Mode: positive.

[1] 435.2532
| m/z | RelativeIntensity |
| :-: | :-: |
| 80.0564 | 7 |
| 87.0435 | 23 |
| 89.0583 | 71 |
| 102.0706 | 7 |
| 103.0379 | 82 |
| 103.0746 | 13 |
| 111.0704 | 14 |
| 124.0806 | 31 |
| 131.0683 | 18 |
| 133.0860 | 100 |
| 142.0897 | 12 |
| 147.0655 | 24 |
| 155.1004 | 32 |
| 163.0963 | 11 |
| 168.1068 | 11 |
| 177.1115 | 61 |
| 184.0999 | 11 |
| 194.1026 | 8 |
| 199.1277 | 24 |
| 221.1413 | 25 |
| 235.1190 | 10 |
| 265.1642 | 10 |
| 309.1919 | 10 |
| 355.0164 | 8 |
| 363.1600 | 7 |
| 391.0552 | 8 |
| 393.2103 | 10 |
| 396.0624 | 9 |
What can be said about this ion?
By mass alone: 133.0860 C6H13O3+, 103.0379 C4H7O3+, 87.0435 C4H7O2+. Formula: undetermined. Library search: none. Retention time: 201 s.

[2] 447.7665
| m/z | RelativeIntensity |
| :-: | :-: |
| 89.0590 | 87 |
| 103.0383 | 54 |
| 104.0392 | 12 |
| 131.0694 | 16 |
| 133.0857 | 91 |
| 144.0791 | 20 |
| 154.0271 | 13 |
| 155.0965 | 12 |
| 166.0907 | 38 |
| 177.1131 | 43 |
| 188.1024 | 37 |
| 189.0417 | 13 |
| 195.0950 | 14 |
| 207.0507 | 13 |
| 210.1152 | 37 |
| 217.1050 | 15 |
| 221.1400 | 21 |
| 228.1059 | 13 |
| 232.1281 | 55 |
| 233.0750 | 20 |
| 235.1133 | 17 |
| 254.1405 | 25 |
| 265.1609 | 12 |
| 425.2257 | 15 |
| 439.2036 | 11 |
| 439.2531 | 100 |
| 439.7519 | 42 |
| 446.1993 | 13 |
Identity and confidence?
By mass alone: 103.0383 C4H7O3+, 89.0590 C4H9O2+. Formula: undetermined. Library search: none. Retention time: 201 s.

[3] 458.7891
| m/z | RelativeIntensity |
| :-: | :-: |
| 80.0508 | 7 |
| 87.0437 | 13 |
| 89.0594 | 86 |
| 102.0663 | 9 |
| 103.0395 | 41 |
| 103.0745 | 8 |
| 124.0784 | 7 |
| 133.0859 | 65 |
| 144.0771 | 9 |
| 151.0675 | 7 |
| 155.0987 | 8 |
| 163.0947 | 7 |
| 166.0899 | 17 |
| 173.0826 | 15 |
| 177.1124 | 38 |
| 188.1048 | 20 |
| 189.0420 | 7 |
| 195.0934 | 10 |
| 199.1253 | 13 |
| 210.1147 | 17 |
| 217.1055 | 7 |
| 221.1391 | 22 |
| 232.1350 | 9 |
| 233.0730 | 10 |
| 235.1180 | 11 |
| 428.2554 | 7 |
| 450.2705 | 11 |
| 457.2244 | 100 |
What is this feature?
By mass alone: 133.0859 C6H13O3+, 103.0395 C4H7O3+, 89.0594 C4H9O2+, 87.0437 C4H7O2+. Formula: undetermined. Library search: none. Retention time: 203 s.

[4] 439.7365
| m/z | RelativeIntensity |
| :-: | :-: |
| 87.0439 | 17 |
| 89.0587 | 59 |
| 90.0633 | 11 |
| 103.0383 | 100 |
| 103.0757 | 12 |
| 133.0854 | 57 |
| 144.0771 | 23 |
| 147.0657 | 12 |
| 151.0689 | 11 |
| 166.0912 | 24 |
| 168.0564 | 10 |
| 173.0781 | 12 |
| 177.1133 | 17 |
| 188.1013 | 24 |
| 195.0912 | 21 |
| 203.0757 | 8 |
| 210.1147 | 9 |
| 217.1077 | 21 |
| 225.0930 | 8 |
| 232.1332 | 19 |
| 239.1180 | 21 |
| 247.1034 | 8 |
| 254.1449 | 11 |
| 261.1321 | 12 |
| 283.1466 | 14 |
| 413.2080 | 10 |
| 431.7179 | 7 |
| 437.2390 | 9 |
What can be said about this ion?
By mass alone: 103.0757 C5H11O2+, 103.0383 C4H7O3+, 89.0587 C4H9O2+, 87.0439 C4H7O2+. Formula: undetermined. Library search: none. Retention time: 200 s.

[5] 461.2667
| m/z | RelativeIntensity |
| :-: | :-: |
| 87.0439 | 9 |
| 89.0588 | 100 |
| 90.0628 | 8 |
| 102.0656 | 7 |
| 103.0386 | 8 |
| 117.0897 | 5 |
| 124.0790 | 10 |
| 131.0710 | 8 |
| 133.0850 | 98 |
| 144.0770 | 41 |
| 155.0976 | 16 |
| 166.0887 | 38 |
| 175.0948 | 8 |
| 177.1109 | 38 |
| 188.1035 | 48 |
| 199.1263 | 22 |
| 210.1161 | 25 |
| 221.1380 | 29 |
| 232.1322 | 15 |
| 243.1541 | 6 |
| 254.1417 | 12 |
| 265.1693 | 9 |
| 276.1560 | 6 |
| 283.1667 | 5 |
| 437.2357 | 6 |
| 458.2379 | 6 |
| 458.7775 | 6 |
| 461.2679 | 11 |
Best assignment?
By mass alone: 131.0710 C6H11O3+, 103.0386 C4H7O3+, 102.0656 C3H8N3O+, 89.0588 C4H9O2+, 87.0439 C4H7O2+. Formula: undetermined. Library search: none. Retention time: 202 s.

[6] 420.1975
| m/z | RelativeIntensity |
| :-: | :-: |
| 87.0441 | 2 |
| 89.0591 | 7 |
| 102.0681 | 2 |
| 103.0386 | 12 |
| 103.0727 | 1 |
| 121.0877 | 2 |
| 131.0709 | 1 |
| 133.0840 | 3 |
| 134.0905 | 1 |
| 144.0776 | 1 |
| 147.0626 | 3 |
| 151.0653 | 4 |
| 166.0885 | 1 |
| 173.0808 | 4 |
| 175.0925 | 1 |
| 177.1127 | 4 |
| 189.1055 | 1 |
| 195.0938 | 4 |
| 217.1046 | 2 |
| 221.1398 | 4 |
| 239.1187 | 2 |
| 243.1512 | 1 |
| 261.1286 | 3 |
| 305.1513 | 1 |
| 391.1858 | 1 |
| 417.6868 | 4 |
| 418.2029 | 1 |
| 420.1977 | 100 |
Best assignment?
Reads as magnesium adduct ion (MgC16H33N4O5Cl+). Retention time: 198 s.

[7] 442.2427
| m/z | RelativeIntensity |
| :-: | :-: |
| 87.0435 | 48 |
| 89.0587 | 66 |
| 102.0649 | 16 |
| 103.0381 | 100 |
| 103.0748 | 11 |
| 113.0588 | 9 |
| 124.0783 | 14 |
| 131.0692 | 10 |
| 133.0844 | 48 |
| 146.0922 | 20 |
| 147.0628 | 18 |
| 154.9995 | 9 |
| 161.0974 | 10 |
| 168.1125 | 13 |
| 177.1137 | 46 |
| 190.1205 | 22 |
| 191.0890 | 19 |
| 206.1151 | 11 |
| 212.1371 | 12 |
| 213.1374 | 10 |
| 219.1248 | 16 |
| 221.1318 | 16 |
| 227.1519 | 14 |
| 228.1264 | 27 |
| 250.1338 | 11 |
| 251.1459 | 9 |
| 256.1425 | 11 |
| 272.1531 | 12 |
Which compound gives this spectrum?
By mass alone: 168.1125 C8H14N3O+, 103.0381 C4H7O3+, 89.0587 C4H9O2+, 87.0435 C4H7O2+. Formula: undetermined. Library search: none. Retention time: 204 s.

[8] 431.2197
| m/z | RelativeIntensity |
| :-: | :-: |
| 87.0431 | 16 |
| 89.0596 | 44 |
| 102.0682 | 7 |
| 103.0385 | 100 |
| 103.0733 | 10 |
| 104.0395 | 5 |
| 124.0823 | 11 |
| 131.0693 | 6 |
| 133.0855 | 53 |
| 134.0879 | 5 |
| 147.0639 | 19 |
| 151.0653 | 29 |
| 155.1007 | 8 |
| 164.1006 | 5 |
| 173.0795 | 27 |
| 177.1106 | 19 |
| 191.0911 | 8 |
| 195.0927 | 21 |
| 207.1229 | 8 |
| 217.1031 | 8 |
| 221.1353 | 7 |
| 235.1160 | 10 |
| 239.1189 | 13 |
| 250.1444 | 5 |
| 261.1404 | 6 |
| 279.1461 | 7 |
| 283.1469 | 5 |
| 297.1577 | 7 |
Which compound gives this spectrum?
By mass alone: 103.0385 C4H7O3+, 89.0596 C4H9O2+, 87.0431 C4H7O2+. Formula: undetermined. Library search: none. Retention time: 200 s.

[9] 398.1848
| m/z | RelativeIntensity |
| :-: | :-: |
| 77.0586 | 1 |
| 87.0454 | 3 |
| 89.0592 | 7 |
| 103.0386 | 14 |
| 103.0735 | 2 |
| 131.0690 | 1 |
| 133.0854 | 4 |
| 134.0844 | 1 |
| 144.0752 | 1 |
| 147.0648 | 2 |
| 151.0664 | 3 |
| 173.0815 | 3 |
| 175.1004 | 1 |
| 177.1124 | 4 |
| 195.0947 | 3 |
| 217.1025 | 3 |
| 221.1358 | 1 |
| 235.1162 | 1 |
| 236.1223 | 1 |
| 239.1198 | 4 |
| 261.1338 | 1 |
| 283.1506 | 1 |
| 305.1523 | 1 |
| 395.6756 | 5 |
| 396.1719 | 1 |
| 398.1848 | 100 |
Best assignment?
Reads as magnesium adduct ion (MgC18H32NO5S+). Retention time: 195 s.

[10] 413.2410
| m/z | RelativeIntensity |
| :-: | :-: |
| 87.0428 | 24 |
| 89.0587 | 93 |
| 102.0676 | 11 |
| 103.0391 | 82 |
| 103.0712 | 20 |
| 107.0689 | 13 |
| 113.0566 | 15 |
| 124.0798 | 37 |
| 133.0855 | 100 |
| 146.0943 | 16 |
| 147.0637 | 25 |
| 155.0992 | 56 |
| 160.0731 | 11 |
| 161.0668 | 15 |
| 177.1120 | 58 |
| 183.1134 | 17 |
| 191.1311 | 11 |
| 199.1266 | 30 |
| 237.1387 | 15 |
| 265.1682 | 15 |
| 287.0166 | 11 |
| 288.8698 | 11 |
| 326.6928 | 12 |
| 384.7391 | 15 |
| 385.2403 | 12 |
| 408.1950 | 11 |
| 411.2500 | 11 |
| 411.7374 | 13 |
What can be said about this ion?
Best ion formula, uncertain: C18H37O10+. A better scan would help confirm this. Retention time: 200 s.

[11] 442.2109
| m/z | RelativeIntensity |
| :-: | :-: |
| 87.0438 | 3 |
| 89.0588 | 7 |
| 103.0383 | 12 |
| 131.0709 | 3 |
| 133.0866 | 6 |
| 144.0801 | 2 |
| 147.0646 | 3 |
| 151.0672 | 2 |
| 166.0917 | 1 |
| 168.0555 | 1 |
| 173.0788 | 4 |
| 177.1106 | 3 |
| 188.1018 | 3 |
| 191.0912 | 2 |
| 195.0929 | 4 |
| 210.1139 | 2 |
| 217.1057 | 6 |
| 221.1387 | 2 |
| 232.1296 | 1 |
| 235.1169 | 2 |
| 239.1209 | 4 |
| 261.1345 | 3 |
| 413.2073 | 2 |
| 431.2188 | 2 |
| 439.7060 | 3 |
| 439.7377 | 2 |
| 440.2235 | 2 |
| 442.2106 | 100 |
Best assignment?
By mass alone: 144.0801 C10H10N+, 133.0866 C6H13O3+, 131.0709 C6H11O3+, 103.0383 C4H7O3+, 89.0588 C4H9O2+, 87.0438 C4H7O2+. Formula: undetermined. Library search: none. Retention time: 200 s.

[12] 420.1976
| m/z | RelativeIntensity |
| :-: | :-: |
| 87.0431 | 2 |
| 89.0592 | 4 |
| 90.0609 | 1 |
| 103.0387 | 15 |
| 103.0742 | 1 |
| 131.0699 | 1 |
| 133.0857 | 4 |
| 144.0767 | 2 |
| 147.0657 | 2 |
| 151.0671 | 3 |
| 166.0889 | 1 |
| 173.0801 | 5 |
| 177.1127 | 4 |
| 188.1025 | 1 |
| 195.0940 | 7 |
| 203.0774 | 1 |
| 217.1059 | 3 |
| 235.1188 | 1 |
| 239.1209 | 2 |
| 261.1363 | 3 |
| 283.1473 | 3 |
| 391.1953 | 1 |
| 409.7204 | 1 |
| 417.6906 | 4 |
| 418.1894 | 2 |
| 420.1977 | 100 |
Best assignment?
Reads as magnesium adduct ion (MgC16H33N4O5Cl+). Retention time: 198 s.

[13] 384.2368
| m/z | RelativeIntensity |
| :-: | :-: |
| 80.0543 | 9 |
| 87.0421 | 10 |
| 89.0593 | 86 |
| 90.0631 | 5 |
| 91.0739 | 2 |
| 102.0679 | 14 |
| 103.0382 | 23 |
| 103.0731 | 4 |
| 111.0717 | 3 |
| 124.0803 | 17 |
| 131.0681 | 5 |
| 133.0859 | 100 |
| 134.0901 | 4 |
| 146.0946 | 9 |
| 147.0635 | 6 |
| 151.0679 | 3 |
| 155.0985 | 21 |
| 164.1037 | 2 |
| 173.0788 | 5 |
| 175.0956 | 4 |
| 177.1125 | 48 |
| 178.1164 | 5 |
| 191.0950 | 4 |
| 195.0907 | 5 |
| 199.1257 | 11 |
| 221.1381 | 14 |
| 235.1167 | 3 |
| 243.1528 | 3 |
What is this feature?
Best ion formula, uncertain: C20H34NO6+. Another ion of the same compound would help confirm this. Retention time: 193 s.
Peaks:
89.0593 C4H9O2+
103.0382 C4H7O3+
133.0859 C6H13O3+
175.0956 C8H15O4+
177.1125 C8H17O4+
221.1381 C10H21O5+

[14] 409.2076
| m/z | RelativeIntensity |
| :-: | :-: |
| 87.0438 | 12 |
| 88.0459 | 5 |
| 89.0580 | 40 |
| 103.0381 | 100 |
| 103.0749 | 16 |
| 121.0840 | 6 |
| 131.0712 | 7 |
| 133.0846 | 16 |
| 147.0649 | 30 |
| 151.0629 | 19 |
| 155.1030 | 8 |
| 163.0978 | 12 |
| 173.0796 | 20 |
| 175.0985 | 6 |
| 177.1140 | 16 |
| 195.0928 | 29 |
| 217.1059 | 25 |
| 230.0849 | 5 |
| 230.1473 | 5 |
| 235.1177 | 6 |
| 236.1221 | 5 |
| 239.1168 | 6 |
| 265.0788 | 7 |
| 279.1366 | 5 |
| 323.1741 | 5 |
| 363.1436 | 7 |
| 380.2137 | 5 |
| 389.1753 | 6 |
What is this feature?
By mass alone: 103.0381 C4H7O3+, 87.0438 C4H7O2+. Formula: undetermined. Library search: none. Retention time: 199 s.

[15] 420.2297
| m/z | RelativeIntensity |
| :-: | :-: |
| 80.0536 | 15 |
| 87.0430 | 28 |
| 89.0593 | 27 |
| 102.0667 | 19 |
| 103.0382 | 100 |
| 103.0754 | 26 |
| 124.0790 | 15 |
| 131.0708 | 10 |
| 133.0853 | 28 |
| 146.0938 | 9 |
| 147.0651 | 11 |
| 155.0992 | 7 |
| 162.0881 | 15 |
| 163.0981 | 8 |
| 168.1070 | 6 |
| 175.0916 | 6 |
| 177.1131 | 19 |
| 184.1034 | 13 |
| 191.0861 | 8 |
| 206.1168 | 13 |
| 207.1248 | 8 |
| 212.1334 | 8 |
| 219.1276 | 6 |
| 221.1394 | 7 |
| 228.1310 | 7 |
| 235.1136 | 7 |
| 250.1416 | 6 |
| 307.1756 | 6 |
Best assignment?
By mass alone: 131.0708 C6H11O3+, 103.0754 C5H11O2+, 103.0382 C4H7O3+, 89.0593 C4H9O2+, 87.0430 C4H7O2+. Formula: undetermined. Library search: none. Retention time: 200 s.

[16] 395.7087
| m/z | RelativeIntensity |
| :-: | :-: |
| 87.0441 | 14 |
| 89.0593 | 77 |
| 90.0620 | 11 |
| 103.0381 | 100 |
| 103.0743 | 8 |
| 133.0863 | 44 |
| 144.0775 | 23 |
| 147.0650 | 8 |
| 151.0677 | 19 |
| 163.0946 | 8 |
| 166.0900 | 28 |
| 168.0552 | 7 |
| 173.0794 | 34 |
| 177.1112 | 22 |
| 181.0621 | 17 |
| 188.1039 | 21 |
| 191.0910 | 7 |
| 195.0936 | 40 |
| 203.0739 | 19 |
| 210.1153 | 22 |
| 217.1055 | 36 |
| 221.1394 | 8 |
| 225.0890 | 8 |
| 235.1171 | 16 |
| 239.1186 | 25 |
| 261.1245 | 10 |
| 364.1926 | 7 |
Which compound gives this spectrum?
By mass alone: 133.0863 C6H13O3+, 103.0381 C4H7O3+, 89.0593 C4H9O2+, 87.0441 C4H7O2+. Formula: undetermined. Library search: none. Retention time: 195 s.

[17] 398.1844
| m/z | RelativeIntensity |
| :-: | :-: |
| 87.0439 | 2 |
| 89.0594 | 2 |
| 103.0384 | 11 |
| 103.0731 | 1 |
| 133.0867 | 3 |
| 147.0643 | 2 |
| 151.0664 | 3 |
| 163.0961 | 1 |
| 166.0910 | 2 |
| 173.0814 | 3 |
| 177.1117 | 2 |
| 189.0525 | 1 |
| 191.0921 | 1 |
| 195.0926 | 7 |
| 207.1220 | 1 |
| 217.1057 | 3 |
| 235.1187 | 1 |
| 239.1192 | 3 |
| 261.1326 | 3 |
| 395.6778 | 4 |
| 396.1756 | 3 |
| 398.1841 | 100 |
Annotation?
Reads as magnesium adduct ion (MgC18H32NO5S+). Retention time: 194 s.

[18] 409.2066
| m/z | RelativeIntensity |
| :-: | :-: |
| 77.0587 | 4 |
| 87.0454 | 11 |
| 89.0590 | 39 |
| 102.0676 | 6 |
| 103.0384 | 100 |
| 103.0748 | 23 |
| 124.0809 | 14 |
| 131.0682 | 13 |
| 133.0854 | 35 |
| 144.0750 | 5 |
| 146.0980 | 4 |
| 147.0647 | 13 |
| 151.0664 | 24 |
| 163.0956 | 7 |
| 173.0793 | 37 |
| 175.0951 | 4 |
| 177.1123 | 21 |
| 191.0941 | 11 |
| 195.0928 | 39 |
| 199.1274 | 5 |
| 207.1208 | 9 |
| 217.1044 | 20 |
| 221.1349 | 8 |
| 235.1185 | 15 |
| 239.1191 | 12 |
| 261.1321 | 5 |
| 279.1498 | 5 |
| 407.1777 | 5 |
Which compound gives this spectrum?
By mass alone: 103.0384 C4H7O3+, 89.0590 C4H9O2+. Formula: undetermined. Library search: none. Retention time: 197 s.

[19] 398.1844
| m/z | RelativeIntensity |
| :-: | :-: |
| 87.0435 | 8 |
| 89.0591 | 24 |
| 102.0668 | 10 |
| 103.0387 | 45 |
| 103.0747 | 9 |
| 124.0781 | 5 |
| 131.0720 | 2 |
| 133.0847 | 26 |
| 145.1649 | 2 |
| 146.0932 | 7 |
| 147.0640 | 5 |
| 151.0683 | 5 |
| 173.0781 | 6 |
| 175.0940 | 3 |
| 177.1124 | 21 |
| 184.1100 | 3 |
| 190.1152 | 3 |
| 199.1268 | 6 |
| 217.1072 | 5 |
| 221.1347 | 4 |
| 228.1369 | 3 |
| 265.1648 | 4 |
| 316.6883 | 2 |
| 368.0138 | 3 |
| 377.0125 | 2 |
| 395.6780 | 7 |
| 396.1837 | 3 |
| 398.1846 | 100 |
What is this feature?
By mass alone: 103.0387 C4H7O3+, 89.0591 C4H9O2+, 87.0435 C4H7O2+. Formula: undetermined. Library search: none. Retention time: 196 s.

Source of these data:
Species: Homo sapiens
MS platform: maXis impact HD
Run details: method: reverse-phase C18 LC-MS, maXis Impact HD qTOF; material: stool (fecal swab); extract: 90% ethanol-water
Project: American Gut Phase 1 - Metabolomics
Repository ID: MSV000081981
